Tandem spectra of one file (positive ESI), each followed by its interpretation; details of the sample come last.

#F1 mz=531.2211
63.088 : 50 / 85.015 : 42 / 89.061 : 55 "C4H9O2+" / 123.118 : 63 / 241.815 : 49 / 309.181 : 374 "C19H26NaO2+" / 310.191 : 54 / 355.188 : 828 "C20H28NaO4+ (loss of C6H8O6)" / 356.198 : 193 / 385.048 : 58 / 445.701 : 51 / 474.579 : 68 / 484.506 : 55 / 531.219 : 1000 "C26H36NaO10+ precursor"
Call: C26H36NaO10+; most likely C26H36O10 as [M+Na]+. No structure assigned. Estimated probability 0.87. Retention 4.5 min.

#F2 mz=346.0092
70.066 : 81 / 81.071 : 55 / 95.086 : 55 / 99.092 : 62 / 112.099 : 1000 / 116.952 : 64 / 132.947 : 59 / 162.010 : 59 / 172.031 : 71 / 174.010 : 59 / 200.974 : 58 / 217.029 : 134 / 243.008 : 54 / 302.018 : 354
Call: Likely iron adduct ion: FeC10H14N2O8+. This scan alone may not settle the call. Estimated probability 0.70. Retention 4.6 min.

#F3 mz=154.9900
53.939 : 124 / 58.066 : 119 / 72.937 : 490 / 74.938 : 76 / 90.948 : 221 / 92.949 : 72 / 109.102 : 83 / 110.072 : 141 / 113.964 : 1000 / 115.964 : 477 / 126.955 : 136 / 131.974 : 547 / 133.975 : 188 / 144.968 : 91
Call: Reads as inorganic or metal-containing ion. Estimated probability 0.80. Retention 4.5 min.

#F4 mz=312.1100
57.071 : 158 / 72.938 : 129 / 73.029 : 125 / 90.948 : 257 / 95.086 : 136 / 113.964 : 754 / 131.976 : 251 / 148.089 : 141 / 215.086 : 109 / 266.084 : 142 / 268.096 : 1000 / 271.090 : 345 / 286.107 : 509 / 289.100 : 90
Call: Fragments with one fitting formula: 95.086 C7H11+, 73.029 C3H5O2+, 57.071 C4H9+. Formula candidates: C11H22NO7S+ (69% of fragment height). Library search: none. Retention 4.7 min.

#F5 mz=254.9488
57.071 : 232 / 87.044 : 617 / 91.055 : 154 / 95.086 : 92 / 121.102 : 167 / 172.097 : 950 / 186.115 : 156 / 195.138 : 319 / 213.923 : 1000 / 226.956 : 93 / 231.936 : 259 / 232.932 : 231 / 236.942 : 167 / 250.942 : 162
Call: Reads as inorganic or metal-containing ion. This scan alone may not settle the call. Estimated probability 0.78. Retention 4.6 min.

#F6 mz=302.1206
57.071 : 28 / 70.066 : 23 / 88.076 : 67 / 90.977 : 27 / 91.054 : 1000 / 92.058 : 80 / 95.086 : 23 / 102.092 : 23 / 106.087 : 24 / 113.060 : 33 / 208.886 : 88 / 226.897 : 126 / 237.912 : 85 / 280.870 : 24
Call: Fragments with one fitting formula: 91.054 C7H7+, 88.076 C4H10NO+. Formula candidates: C17H20NO2S+ (57% of fragment height); C11H21NNaO7+ (61% of fragment height). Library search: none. Retention 4.6 min.

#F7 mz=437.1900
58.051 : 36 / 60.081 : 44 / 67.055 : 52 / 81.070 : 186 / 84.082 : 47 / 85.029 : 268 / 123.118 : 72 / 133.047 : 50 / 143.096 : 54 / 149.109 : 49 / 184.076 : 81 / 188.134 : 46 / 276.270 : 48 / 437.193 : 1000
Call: Fragments with one fitting formula: 123.118 C9H15+, 85.029 C4H5O2+, 84.082 C5H10N+, 81.070 C6H9+, 67.055 C5H7+, 60.081 C3H10N+. Formula: undetermined. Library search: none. Retention 4.6 min.

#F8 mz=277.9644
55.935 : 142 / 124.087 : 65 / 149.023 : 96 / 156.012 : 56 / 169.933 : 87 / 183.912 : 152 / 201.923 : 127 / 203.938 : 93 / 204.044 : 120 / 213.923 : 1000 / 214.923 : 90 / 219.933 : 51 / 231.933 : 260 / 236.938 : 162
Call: Reads as inorganic or metal-containing ion. Estimated probability 0.80. Retention 4.5 min.

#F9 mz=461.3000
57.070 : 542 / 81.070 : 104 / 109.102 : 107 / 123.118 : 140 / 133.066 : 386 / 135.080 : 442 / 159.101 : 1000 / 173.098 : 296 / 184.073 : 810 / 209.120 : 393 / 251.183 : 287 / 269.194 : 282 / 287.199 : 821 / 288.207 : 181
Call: Fragments with one fitting formula: 123.118 C9H15+, 109.102 C8H13+, 81.070 C6H9+, 57.070 C4H9+. Formula: undetermined. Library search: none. Retention 4.7 min.

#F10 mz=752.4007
109.102 : 21 / 135.080 : 631 "C9H11O+" / 136.085 : 33 / 173.098 : 119 / 209.117 : 1000 "C12H17O3+" / 210.124 : 112 "C12H18O3+•" / 247.950 : 21 / 305.895 : 25 / 328.940 : 25 / 512.733 : 20 / 525.158 : 20 / 567.300 : 29
Call: C42H58NO11+; most likely C42H54O11 as [M+NH4]+. No structure assigned. Class: Benzene and substituted derivatives. Estimated probability 0.86. Retention 4.6 min.
Possible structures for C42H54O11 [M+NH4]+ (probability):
CC(C)(c1ccc(OCC(O)CO)cc1)c1ccc(OCC(O)COCC(O)COc2ccc(C(C)(C)c3ccc(OCC(O)CO)cc3)cc2)cc1 (in silico): 0.15
CC(C)(c1ccc(OCC(O)CO)cc1)c1ccc(OCC(O)COC(CO)COc2ccc(C(C)(C)c3ccc(OCC(O)CO)cc3)cc2)cc1: 0.07
none of these: 0.78

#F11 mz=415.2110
81.071 : 66 "C6H9+" / 85.028 : 314 "C4H5O2+" / 109.102 : 74 / 119.086 : 1000 "C9H11+" / 123.118 : 136 / 135.082 : 50 / 135.117 : 59 "C10H15+" / 147.119 : 58 / 184.075 : 51 / 347.863 : 197 / 357.283 : 173 / 365.871 : 97 / 375.852 : 229 / 393.871 : 57
Call: Tentative composition C24H31O6+. Estimated probability 0.88. Retention 4.6 min.
Possible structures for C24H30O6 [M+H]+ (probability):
Austinoneol, C=C1C2(C)CC3=C(C)C4(C=CC(=O)OC4(C)C)CCC3(C)C1(C(=O)OC)C(=O)C2O: 0.10
Dimethyldibenzylidene sorbitol, Cc1ccc(C2OC3COC(c4ccc(C)c(C)c4)OC3C(C(O)CO)O2)cc1C: 0.05
none of these: 0.85

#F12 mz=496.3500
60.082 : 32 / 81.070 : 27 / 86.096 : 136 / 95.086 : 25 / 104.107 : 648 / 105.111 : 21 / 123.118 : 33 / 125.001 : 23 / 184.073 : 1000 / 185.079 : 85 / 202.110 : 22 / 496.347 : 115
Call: Fragments with one fitting formula: 104.107 C5H14NO+, 86.096 C5H12N+. Formula: undetermined. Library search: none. Retention 4.6 min.

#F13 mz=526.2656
85.028 : 106 "C4H5O2+" / 141.018 : 435 "C6H5O4+" / 159.029 : 82 "C6H7O5+" / 163.075 : 66 "C10H11O2+" / 165.091 : 85 "C10H13O2+" / 191.107 : 454 "C12H15O2+" / 205.122 : 523 "C13H17O2+" / 206.125 : 69 / 217.125 : 99 / 245.153 : 224 "C16H21O2+" / 287.200 : 1000 "C19H27O2+" / 288.203 : 232 / 463.233 : 482 "C25H35O8+ (loss of CH5NO2)" / 464.236 : 187
Call: C26H40NO10+; most likely C26H36O10 as [M+NH4]+. No structure assigned. Class: Prenol lipids. Estimated probability 0.88. Retention 4.5 min.

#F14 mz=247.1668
57.071 : 23 / 84.960 : 35 / 124.087 : 1000 "C6H10N3+ (loss of C6H9N3)" / 125.092 : 69 / 201.945 : 37 / 203.145 : 38 / 206.951 : 55 / 224.962 : 79 / 230.140 : 43 "C12H16N5+ (loss of NH3)" / 231.138 : 128
Call: Tentative composition C12H19N6+. This scan alone may not settle the call. Estimated probability 0.77. Retention 4.6 min.

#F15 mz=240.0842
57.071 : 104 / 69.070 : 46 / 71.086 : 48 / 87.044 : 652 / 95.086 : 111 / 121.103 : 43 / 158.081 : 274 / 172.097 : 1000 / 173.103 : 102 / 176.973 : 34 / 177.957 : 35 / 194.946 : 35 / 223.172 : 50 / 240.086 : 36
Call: Fragments with one fitting formula: 87.044 C4H7O2+, 57.071 C4H9+. Formula candidates: C9H15NNaO5+ (72% of fragment height). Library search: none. Retention 4.7 min.

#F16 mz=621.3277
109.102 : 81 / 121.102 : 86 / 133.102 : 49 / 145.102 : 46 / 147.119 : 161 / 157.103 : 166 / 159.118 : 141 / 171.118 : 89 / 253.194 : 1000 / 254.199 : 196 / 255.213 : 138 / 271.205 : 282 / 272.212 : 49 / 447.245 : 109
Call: Fragments with one fitting formula: 171.118 C13H15+, 121.102 C9H13+, 109.102 C8H13+. Formula: undetermined. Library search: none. Retention 4.6 min.

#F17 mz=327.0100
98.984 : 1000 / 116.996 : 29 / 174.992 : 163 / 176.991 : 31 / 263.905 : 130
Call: Tentative composition C9H19Cl3O4P+. Class: Organic phosphoric acids and derivatives. Estimated probability 0.70. Retention 4.5 min.
Possible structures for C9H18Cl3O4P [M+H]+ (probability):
Tris(1-chloro-2-propyl)phosphate, CC(CCl)OP(=O)(OC(C)CCl)OC(C)CCl: 0.30
none of these: 0.70

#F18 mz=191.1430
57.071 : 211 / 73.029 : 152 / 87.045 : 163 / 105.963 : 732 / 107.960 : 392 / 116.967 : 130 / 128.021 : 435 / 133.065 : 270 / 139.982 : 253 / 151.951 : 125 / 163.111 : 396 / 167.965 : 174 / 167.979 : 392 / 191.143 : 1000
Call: The ion is C13H19O+. This scan alone may not settle the call. Some main peaks are unassigned, so the spectrum may be mixed. Retention 4.7 min.

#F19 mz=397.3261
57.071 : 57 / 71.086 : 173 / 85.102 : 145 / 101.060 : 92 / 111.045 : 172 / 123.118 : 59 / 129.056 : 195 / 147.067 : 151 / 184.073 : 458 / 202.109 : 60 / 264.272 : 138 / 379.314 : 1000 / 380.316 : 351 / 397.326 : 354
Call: Fragments with one fitting formula: 123.118 C9H15+, 101.060 C5H9O2+, 85.102 C6H13+, 71.086 C5H11+, 57.071 C4H9+. Formula: undetermined. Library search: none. Retention 4.7 min.

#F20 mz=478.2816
57.070 : 309 "C4H9+" / 81.070 : 47 "C6H9+" / 133.066 : 33 / 135.081 : 201 "C9H11O+" / 159.101 : 1000 "C8H15O3+" / 160.107 : 87 / 162.078 : 37 / 173.096 : 145 "C12H13O+" / 184.076 : 63 "C12H10NO+" / 209.117 : 380 "C12H17O3+" / 210.121 : 59 / 337.280 : 108 / 339.294 : 33 / 443.251 : 36
Call: Tentative composition C26H40NO7+. Estimated probability 0.59. Retention 4.7 min.

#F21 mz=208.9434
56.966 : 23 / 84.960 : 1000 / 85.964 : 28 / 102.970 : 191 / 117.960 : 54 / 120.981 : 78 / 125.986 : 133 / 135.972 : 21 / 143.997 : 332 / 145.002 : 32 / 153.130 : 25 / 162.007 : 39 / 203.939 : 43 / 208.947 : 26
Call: Reads as inorganic or metal-containing ion. Estimated probability 0.80. Retention 4.6 min.

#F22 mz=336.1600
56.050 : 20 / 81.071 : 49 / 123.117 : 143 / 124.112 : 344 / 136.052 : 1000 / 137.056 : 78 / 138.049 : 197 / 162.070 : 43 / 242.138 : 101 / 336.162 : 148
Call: Fragments with one fitting formula: 124.112 C8H14N+, 123.117 C9H15+. Formula: undetermined. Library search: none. Retention 4.6 min.

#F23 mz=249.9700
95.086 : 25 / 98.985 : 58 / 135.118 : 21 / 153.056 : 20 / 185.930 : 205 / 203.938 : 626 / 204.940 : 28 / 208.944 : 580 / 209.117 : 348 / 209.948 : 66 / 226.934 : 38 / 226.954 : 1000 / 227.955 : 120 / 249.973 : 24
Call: Reads as inorganic or metal-containing ion. Estimated probability 0.80. Retention 4.5 min.

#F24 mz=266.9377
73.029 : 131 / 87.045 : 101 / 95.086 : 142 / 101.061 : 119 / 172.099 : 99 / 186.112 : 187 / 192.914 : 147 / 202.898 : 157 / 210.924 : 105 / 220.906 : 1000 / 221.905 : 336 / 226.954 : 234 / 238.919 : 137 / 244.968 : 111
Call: Reads as inorganic or metal-containing ion. This scan alone may not settle the call. Estimated probability 0.78. Retention 4.6 min.

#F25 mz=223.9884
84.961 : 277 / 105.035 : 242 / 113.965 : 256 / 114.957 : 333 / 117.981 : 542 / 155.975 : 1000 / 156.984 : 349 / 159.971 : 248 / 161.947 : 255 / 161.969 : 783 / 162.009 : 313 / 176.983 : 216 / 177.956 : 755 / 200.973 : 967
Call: Reads as inorganic or metal-containing ion. This scan alone may not settle the call. Estimated probability 0.78. Retention 4.7 min.

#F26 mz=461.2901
99.045 : 89 "C5H7O2+" / 109.101 : 190 "C8H13+" / 121.103 : 137 / 141.018 : 148 "C6H5O4+" / 173.096 : 235 "C12H13O+" / 191.106 : 284 "C12H15O2+" / 205.122 : 200 "C13H17O2+" / 251.179 : 229 "C19H23+" / 269.189 : 408 "C19H25O+ (loss of C8H16O5)" / 270.198 : 83 / 282.283 : 82 / 287.200 : 1000 "C19H27O2+ (loss of C8H14O4)" / 288.203 : 205 / 461.292 : 134 "C27H41O6+ precursor"
Call: Tentative composition C27H41O6+. Class: Steroids and steroid derivatives. Estimated probability 0.69. Retention 4.5 min.

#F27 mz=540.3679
60.082 : 52 "C3H10N+" / 86.096 : 163 "C5H12N+" / 104.107 : 880 "C5H14NO+" / 105.111 : 47 / 125.000 : 74 "C2H6O4P+" / 184.050 : 38 / 184.073 : 1000 "C5H15NO4P+" / 185.079 : 55 / 522.364 : 62 / 540.365 : 191 "C26H55NO8P+ precursor"
Call: C26H55NO8P+; most likely C26H54NO8P as [M+H]+. No structure assigned. Class: Glycerophospholipids. Estimated probability 0.93. Retention 4.5 min.

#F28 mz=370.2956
60.081 : 155 "C3H10N+" / 69.070 : 56 "C5H9+" / 81.071 : 103 "C6H9+" / 85.028 : 1000 "C4H5O2+" / 95.086 : 83 "C7H11+" / 109.102 : 59 / 124.087 : 159 / 135.118 : 58 / 147.119 : 62 / 161.134 : 54 / 184.076 : 89 / 253.220 : 90 / 311.225 : 55 / 370.295 : 521 "C21H40NO4+ precursor"
Call: C21H40NO4+; most likely C21H40NO4 as [M]+. No structure assigned. Class: Fatty Acyls. Estimated probability 0.84. Retention 4.6 min.

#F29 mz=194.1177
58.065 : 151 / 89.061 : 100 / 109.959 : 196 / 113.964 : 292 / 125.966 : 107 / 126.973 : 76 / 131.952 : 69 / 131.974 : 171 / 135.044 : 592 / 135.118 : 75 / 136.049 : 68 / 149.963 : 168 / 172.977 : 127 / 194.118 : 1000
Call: Tentative composition C11H16NO2+. Retention 4.6 min.

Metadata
Organism or sample type: Homo sapiens
MS platform: Q Exactive
Preparation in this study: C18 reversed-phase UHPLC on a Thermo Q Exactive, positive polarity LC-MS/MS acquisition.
Method: C18 RP-UHPLC, positive mode, Q Exactive
Material: blood plasma
Data set: ONR HumanStudy
Tags: Sleep
MassIVE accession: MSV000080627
